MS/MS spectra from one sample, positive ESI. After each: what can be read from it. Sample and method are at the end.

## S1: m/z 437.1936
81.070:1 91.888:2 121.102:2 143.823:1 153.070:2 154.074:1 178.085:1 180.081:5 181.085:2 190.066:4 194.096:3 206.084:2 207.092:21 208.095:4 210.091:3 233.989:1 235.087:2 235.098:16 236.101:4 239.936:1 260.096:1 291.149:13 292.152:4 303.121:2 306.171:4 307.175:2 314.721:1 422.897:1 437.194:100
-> Tentative composition C24H30NaO6+. This scan alone may not settle the call. It comes off at 4.8 min.

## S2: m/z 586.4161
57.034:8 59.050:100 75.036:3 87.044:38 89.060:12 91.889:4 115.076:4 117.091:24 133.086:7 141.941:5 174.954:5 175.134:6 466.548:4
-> C28H60NO11+; most likely C28H56O11 as [M+NH4]+. No structure assigned. It comes off at 4.8 min.
Peak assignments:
57.034 C3H5O+
59.050 C3H7O+
87.044 C4H7O2+
89.060 C4H9O2+
115.076 C6H11O2+
117.091 C6H13O2+
133.086 C6H13O3+
175.134 C9H19O3+

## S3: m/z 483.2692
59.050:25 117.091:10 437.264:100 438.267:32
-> Neutral losses: CH2O2 to 437.264. Small ions: 117.091 C6H13O2+, 59.050 C3H7O+. No formula scored well. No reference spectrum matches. It comes off at 5.0 min.

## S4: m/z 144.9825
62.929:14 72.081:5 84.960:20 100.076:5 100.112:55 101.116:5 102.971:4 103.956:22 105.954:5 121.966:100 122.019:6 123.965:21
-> Reads as inorganic or metal-containing ion. This scan alone may not settle the call. It comes off at 4.8 min.

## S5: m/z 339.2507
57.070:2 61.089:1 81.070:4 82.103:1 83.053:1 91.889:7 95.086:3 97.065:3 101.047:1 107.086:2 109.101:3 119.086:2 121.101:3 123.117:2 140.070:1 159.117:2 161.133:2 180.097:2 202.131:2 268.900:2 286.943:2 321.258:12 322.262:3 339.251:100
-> Tentative composition C18H36NaO4+. This scan alone may not settle the call. It comes off at 5.0 min.

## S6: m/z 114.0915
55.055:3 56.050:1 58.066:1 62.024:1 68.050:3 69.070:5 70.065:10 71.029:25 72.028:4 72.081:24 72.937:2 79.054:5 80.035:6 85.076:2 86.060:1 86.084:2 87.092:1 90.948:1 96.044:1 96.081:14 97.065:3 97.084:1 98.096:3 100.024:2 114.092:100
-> C6H12NO+; most likely C6H11NO as [M+H]+. No structure assigned. It comes off at 4.9 min.
Peak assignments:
55.055 C4H7+ loss of C2H5NO
56.050 C3H6N+ loss of C3H6O
58.066 C3H8N+ loss of C3H4O
68.050 C4H6N+ loss of C2H6O
69.070 C5H9+ loss of CH3NO
70.065 C4H8N+ loss of C2H4O
72.081 C4H10N+ loss of C2H2O
79.054 C6H7+ loss of H2O + NH3
86.060 C4H8NO+ loss of C2H4
96.081 C6H10N+ loss of H2O
97.065 C6H9O+ loss of NH3
114.092 C6H12NO+ (precursor)

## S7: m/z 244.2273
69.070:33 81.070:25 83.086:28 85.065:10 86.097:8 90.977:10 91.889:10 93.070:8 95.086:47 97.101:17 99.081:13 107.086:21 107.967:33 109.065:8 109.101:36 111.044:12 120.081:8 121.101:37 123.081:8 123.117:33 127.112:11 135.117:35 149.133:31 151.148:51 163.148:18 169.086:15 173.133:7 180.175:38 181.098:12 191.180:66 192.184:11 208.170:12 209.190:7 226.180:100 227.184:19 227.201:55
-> Ion formula C14H30NO2+; adduct and structure open. It comes off at 4.8 min.
Peak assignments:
69.070 C5H9+ loss of C9H21NO2
81.070 C6H9+ loss of C8H21NO2
83.086 C6H11+ loss of C8H19NO2
85.065 C5H9O+ loss of C9H21NO
93.070 C7H9+ loss of C7H21NO2
95.086 C7H11+ loss of C7H19NO2
97.101 C7H13+ loss of C7H17NO2
99.081 C6H11O+ loss of C8H19NO
107.086 C8H11+ loss of C6H19NO2
109.065 C7H9O+ loss of C7H21NO
109.101 C8H13+ loss of C6H17NO2
121.101 C9H13+ loss of C5H17NO2
123.081 C8H11O+ loss of C6H19NO
123.117 C9H15+ loss of C5H15NO2
127.112 C8H15O+ loss of C6H15NO
149.133 C11H17+ loss of C3H13NO2
151.148 C11H19+ loss of C3H11NO2
163.148 C12H19+ loss of C2H11NO2
180.175 C12H22N+ loss of C2H8O2
191.180 C14H23+ loss of 2 H2O + NH3
209.190 C14H25O+ loss of H2O + NH3
227.201 C14H27O2+ loss of NH3

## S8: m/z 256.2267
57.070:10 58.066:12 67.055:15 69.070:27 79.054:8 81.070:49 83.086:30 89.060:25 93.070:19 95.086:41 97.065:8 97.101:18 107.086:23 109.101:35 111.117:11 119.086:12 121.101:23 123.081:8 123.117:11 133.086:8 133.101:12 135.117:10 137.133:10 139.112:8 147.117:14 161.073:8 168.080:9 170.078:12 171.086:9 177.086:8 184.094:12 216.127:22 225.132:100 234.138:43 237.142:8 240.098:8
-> C15H30NO2+; most likely C15H26O2 as [M+NH4]+. No structure assigned. It comes off at 4.9 min.
Peak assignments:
57.070 C4H9+ loss of C11H21NO2
67.055 C5H7+ loss of C10H23NO2
69.070 C5H9+ loss of C10H21NO2
79.054 C6H7+ loss of C9H23NO2
81.070 C6H9+ loss of C9H21NO2
83.086 C6H11+ loss of C9H19NO2
93.070 C7H9+ loss of C8H21NO2
95.086 C7H11+ loss of C8H19NO2
97.065 C6H9O+ loss of C9H21NO
97.101 C7H13+ loss of C8H17NO2
107.086 C8H11+ loss of C7H19NO2
109.101 C8H13+ loss of C7H17NO2
111.117 C8H15+ loss of C7H15NO2
119.086 C9H11+ loss of C6H19NO2
121.101 C9H13+ loss of C6H17NO2
123.081 C8H11O+ loss of C7H19NO
123.117 C9H15+ loss of C6H15NO2
133.101 C10H13+ loss of C5H17NO2
135.117 C10H15+ loss of C5H15NO2
137.133 C10H17+ loss of C5H13NO2
139.112 C9H15O+ loss of C6H15NO

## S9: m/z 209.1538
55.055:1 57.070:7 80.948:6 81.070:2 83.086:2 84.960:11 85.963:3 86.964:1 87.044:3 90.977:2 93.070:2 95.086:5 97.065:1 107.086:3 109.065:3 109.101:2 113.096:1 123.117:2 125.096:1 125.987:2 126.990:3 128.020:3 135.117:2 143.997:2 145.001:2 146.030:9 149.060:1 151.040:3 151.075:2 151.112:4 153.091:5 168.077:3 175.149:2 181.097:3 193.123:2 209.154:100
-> Neutral losses: C4H8 to 153.091. Small ions: 153.091 C9H13O2+, 151.112 C10H15O+, 135.117 C10H15+, 125.096 C8H13O+, 123.117 C9H15+, 113.096 C7H13O+, 109.101 C8H13+, 109.065 C7H9O+, 107.086 C8H11+, 97.065 C6H9O+, 95.086 C7H11+, 93.070 C7H9+, 87.044 C4H7O2+, 83.086 C6H11+, 81.070 C6H9+, 57.070 C4H9+, 55.055 C4H7+. No formula scored well. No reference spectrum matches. It comes off at 4.8 min.

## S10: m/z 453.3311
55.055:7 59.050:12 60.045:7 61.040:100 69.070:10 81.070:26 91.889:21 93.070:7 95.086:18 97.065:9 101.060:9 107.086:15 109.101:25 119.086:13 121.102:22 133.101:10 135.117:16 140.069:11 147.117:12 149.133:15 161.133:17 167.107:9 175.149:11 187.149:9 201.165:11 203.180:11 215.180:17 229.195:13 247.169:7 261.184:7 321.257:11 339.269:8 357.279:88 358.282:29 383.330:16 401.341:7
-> Small ions: 161.133 C12H17+, 149.133 C11H17+, 147.117 C11H15+, 135.117 C10H15+, 133.101 C10H13+, 121.102 C9H13+, 119.086 C9H11+, 109.101 C8H13+, 107.086 C8H11+, 101.060 C5H9O2+, 97.065 C6H9O+, 95.086 C7H11+, 93.070 C7H9+, 81.070 C6H9+, 69.070 C5H9+, 60.045 C2H6NO+, 59.050 C3H7O+, 55.055 C4H7+. Ranked ion formulas (unconfirmed): C25H45N2O5+ (87% of fragment height). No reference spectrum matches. It comes off at 4.9 min.

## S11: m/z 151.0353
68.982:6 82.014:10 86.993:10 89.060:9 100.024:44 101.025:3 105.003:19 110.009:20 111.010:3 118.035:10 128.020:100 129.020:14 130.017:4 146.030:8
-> Likely magnesium adduct ion: MgC5H7N2O2+. It comes off at 5.0 min.

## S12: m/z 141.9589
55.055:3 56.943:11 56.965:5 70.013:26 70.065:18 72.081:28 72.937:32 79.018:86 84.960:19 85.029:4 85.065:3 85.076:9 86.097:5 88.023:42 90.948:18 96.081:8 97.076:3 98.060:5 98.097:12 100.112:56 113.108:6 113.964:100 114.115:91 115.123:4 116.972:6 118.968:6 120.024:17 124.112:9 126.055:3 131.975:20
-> Likely iron adduct ion: FeC3H4NO2+. This scan alone may not settle the call. It comes off at 4.8 min.

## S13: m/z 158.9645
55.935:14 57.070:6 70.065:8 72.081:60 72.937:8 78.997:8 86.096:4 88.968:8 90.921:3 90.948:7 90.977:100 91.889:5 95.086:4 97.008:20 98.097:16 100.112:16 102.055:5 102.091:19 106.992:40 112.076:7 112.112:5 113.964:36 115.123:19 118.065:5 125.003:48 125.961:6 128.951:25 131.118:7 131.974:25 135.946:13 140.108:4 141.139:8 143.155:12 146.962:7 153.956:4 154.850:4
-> No formula scored well. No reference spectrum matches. It comes off at 4.8 min.

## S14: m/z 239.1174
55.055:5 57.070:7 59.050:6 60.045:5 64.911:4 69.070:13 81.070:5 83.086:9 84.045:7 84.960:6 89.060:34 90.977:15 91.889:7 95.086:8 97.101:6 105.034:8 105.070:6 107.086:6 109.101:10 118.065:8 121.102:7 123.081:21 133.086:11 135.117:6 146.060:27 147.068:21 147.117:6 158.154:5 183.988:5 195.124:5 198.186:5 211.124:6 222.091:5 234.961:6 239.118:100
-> Tentative composition C15H15N2O+. The call may need more than this one scan. It comes off at 4.8 min.
Peak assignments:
55.055 C4H7+ loss of C11H8N2O
57.070 C4H9+ loss of C11H6N2O
59.050 C3H7O+ loss of C12H8N2
60.045 C2H6NO+ loss of C13H9N
69.070 C5H9+ loss of C10H6N2O
81.070 C6H9+ loss of C9H6N2O
84.045 C4H6NO+ loss of C11H9N
95.086 C7H11+ loss of C8H4N2O
105.034 C7H5O+ loss of C8H10N2
105.070 C8H9+ loss of C7H6N2O
107.086 C8H11+ loss of C7H4N2O
118.065 C8H8N+ loss of C7H7NO
123.081 C8H11O+ loss of C7H4N2
146.060 C9H8NO+ loss of C6H7N
147.068 C9H9NO+•
211.124 C14H15N2+ loss of CO
222.091 C15H12NO+ loss of NH3
239.118 C15H15N2O+ (precursor)

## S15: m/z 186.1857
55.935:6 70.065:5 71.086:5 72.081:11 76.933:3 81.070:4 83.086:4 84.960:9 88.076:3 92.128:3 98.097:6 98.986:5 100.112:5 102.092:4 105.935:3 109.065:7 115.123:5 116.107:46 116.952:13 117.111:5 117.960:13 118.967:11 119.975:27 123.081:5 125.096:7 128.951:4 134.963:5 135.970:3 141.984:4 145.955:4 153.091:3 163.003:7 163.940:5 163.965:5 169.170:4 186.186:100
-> C11H24NO+; most likely C11H23NO as [M+H]+. No structure assigned. It comes off at 4.8 min.

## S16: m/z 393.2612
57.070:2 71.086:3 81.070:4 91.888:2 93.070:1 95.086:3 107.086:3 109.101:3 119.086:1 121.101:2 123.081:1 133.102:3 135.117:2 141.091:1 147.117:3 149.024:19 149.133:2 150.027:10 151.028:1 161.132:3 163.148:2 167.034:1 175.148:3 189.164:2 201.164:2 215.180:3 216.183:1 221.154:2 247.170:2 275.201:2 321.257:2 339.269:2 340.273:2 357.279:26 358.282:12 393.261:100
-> Tentative composition C21H38NaO5+. Another ion of the same compound would help confirm this. It comes off at 5.0 min.
